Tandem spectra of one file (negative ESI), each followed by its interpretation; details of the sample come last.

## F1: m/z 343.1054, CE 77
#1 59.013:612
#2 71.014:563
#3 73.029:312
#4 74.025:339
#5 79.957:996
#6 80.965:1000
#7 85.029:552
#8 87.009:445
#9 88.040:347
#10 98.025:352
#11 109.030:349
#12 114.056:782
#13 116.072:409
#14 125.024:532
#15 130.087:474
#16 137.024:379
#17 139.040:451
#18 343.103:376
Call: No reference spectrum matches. No formula scored well. Fragments with one fitting formula: 139.040 C7H7O3-, 130.087 C6H12NO2-, 125.024 C6H5O3-, 116.072 C5H10NO2-, 114.056 C5H8NO2-, 109.030 C6H5O2-, 98.025 C4H4NO2-, 88.040 C3H6NO2-, 87.009 C3H3O3-, 85.029 C4H5O2-, 74.025 C2H4NO2-, 73.029 C3H5O2-, 71.014 C3H3O2-, 59.013 C2H3O2-. The spectrum may be mixed. Observed at 481 s.

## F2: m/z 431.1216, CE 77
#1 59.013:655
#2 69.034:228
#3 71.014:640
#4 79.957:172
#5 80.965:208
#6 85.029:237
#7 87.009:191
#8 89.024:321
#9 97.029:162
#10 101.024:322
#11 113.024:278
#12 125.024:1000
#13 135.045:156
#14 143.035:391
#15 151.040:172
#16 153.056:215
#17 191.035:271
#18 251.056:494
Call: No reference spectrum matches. Tentative formulas, best first: C15H27O12S- (100% of fragment height). If right, neutral C15H28O12S, [M-H]-. Under C15H27O12S-: fragment formulas: 251.056 C12H11O6-, 191.035 C10H7O4-, 153.056 C8H9O3-, 151.040 C8H7O3-, 143.035 C6H7O4-, 135.045 C8H7O2-, 125.024 C6H5O3-, 113.024 C5H5O3-, 101.024 C4H5O3-, 97.029 C5H5O2-, 89.024 C3H5O3-, 87.009 C3H3O3-, 85.029 C4H5O2-, 80.965 HO3S-, 71.014 C3H3O2-, 69.034 C4H5O-, 59.013 C2H3O2-. Observed at 482 s.

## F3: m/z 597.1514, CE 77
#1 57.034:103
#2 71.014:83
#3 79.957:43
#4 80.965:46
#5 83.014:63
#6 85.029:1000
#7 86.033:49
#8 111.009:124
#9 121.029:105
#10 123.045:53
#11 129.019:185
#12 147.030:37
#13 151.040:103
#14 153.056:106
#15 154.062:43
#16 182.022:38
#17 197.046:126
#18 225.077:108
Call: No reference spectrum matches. Tentative formulas, best first: C32H25N2O10- (86% of fragment height). Fragments with one fitting formula: 153.056 C8H9O3-, 129.019 C5H5O4-, 123.045 C7H7O2-, 111.009 C5H3O3-, 85.029 C4H5O2-, 83.014 C4H3O2-, 71.014 C3H3O2-, 57.034 C3H5O-. Observed at 483 s.

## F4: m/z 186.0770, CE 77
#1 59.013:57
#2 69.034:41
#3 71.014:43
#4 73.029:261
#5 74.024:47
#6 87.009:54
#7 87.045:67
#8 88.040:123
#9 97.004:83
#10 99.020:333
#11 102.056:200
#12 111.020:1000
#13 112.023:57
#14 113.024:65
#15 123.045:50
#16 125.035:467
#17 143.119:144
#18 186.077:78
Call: Best ion formula, uncertain: C8H12NO4-. Some main peaks are unassigned, so the spectrum may be mixed. Observed at 484 s.

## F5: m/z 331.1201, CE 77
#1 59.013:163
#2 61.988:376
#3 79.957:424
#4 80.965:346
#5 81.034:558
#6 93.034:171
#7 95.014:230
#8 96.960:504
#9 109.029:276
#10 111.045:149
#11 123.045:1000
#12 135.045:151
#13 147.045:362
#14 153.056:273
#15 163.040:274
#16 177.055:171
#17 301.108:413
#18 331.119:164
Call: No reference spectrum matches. No formula scored well. Fragments with one fitting formula: 153.056 C8H9O3-, 123.045 C7H7O2-, 111.045 C6H7O2-, 109.029 C6H5O2-, 95.014 C5H3O2-, 93.034 C6H5O-, 81.034 C5H5O-, 59.013 C2H3O2-. Observed at 485 s.

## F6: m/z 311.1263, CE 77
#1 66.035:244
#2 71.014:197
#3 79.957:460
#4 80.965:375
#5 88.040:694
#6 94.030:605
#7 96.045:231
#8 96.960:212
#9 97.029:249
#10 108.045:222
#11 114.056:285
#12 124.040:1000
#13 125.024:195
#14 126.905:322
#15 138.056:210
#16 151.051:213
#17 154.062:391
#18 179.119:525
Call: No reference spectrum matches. Tentative formulas, best first: C15H15N6O2- (76% of fragment height). Fragments with one fitting formula: 154.062 C6H8N3O2-, 138.056 C7H8NO2-, 125.024 C6H5O3-, 124.040 C6H6NO2-, 114.056 C5H8NO2-, 108.045 C6H6NO-, 97.029 C5H5O2-, 96.045 C5H6NO-, 94.030 C5H4NO-, 88.040 C3H6NO2-, 71.014 C3H3O2-, 66.035 C4H4N-. The spectrum may be mixed. Observed at 485 s.

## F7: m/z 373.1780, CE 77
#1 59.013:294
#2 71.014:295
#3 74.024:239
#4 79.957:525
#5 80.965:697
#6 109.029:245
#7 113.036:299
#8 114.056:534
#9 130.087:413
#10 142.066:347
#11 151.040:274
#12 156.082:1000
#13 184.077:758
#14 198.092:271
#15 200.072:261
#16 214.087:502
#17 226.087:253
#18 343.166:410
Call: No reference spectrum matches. No formula scored well. Neutral losses: CH2O to 343.166. Fragments with one fitting formula: 156.082 C11H10N-, 142.066 C10H8N-, 130.087 C6H12NO2-, 114.056 C5H8NO2-, 113.036 C4H5N2O2-, 109.029 C6H5O2-, 74.024 C2H4NO2-, 71.014 C3H3O2-, 59.013 C2H3O2-. Observed at 485 s.

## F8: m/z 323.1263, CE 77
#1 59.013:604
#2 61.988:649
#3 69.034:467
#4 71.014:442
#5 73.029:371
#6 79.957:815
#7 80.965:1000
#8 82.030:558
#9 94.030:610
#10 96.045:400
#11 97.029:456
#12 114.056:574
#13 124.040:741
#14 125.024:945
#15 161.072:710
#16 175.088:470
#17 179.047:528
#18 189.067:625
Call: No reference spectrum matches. No formula scored well. Fragments with one fitting formula: 125.024 C6H5O3-, 124.040 C6H6NO2-, 114.056 C5H8NO2-, 97.029 C5H5O2-, 96.045 C5H6NO-, 94.030 C5H4NO-, 82.030 C4H4NO-, 73.029 C3H5O2-, 71.014 C3H3O2-, 69.034 C4H5O-, 59.013 C2H3O2-. The spectrum may be mixed. Observed at 486 s.

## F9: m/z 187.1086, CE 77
#1 58.029:352 <C2H4NO->
#2 73.029:202 <C3H5O2->
#3 74.025:280 <C2H4NO2->
#4 79.957:343
#5 80.965:527
#6 87.009:438 <C3H3O3->
#7 87.045:484 <C4H7O2->
#8 88.040:668 <C3H6NO2->
#9 100.077:221 <C5H10NO->
#10 102.056:1000 <C4H8NO2->
#11 111.020:339
#12 112.023:370
#13 114.092:584 <C6H12NO->
#14 116.072:240 <C5H10NO2->
#15 118.030:402
#16 142.087:723 <C7H12NO2->
#17 143.119:807 <C7H15N2O->
#18 187.109:689 <C8H15N2O3- precursor>
Call: C8H15N2O3-; most likely C8H16N2O3 as [M-H]-. No structure assigned. Class: Carboxylic acids and derivatives. Observed at 487 s.
Chance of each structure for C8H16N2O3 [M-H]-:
- Val-L-Ala, CC(NC(=O)C(N)C(C)C)C(=O)O 0.08
- CCCNC(C)C(=O)NCC(=O)O (in silico) 0.05
- not listed 0.87

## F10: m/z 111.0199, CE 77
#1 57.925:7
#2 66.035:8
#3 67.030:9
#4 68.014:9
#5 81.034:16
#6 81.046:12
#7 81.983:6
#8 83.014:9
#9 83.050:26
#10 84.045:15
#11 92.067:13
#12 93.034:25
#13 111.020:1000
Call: C4H3N2O2-; most likely C4H4N2O2 as [M-H]-. No structure assigned. Observed at 487 s.

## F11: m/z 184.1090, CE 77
#1 59.013:53 <C2H3O2->
#2 67.030:28
#3 71.014:25
#4 72.009:33
#5 73.029:250 <C3H5O2->
#6 97.004:83 <C3HN2O2->
#7 97.029:25
#8 99.020:335 <C3H3N2O2->
#9 111.020:1000 <C4H3N2O2->
#10 112.040:75 <C5H6NO2->
#11 112.052:327 <C4H6N3O->
#12 113.024:24
#13 123.045:35
#14 124.040:58 <C6H6NO2->
#15 125.036:240 <C5H5N2O2->
#16 140.072:24
#17 167.046:28
#18 184.109:91 <C8H14N3O2- precursor>
Call: C8H14N3O2-; most likely C8H15N3O2 as [M-H]-. No structure assigned. The spectrum may be mixed. Observed at 487 s.

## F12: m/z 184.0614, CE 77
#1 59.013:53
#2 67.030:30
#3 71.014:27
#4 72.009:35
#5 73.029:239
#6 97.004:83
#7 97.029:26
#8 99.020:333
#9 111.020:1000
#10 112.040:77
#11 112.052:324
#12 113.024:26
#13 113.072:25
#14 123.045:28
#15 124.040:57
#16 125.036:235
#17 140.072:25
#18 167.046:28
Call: Best ion formula, uncertain: C8H10NO4-. Some main peaks are unassigned, so the spectrum may be mixed. The spectrum may be mixed. Observed at 488 s.

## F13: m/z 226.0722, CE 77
#1 79.957:67
#2 80.965:92
#3 82.030:1000 <C4H4NO->
#4 83.050:80 <C5H7O->
#5 85.029:257 <C4H5O2->
#6 98.025:59 <C4H4NO2->
#7 99.045:126 <C5H7O2->
#8 108.046:71 <C6H6NO->
#9 111.020:230
#10 112.041:63 <C5H6NO2->
#11 112.077:79 <C6H10NO->
#12 114.056:72 <C5H8NO2->
#13 122.061:179 <C7H8NO->
#14 123.033:66
#15 140.072:155 <C7H10NO2->
#16 164.072:65 <C9H10NO2->
#17 181.098:500
#18 182.102:69
Call: C10H12NO5-; most likely C10H13NO5 as [M-H]-. No structure assigned. Observed at 488 s.

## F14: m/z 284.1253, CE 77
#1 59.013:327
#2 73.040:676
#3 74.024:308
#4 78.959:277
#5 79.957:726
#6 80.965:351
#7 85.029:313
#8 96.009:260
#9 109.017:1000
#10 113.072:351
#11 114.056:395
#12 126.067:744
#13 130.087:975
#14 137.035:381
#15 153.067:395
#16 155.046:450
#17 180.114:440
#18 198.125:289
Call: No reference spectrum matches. Tentative formulas, best first: C12H18N3O5- (85% of fragment height). If right, neutral C12H19N3O5, [M-H]-. Under C12H18N3O5-: main product ions: 198.125 C9H16N3O2-, 180.114 C9H14N3O-, 155.046 C6H7N2O3-, 153.067 C7H9N2O2-, 137.035 C6H5N2O2-, 130.087 C6H12NO2-, 126.067 C5H8N3O-, 114.056 C5H8NO2-, 113.072 C5H9N2O-, 96.009 C4H2NO2-, 85.029 C4H5O2-, 74.024 C2H4NO2-, 73.040 C2H5N2O-, 59.013 C2H3O2-. Neutral losses: C3H2O3 to 198.125. Observed at 488 s.

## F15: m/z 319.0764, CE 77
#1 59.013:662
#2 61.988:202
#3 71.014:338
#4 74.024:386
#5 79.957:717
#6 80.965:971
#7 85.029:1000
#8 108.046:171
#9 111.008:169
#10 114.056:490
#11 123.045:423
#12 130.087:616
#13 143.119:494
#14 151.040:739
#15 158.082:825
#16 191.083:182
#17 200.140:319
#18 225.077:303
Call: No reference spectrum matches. Tentative formulas, best first: C15H15N2O4S- (91% of fragment height). Fragments with one fitting formula: 158.082 C7H12NO3-, 130.087 C6H12NO2-, 123.045 C7H7O2-, 114.056 C5H8NO2-, 111.008 C5H3O3-, 108.046 C6H6NO-, 85.029 C4H5O2-, 74.024 C2H4NO2-, 71.014 C3H3O2-, 59.013 C2H3O2-. The spectrum may be mixed. Observed at 489 s.

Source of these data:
Organism listed for the study: Mus musculus
Acquired on: Thermo Q Exactive Orbitrap
Preparation in this study: Stool homogenized in 50% acetonitrile, extracted with cold methanol containing labelled internal standards; 10 uL injected on HILIC (ZIC-pHILIC) LC-MS, Q Exactive Orbitrap, full scan with polarity switching, 85-1275 m/z; IDEOM processing.
This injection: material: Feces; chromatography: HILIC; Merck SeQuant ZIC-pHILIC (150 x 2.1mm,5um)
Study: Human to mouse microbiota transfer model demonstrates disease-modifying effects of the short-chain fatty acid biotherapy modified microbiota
